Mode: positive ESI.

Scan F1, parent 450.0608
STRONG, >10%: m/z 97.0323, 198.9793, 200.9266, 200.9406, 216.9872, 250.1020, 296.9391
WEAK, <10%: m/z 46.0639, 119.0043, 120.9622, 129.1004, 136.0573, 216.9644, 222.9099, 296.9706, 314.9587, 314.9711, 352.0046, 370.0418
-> Reads as inorganic or metal-containing ion. (p = 0.65). tR 7.9 min.

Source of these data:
Organism: Homo sapiens
Acquired on: ABI Sciex 6600 TripleTOF
This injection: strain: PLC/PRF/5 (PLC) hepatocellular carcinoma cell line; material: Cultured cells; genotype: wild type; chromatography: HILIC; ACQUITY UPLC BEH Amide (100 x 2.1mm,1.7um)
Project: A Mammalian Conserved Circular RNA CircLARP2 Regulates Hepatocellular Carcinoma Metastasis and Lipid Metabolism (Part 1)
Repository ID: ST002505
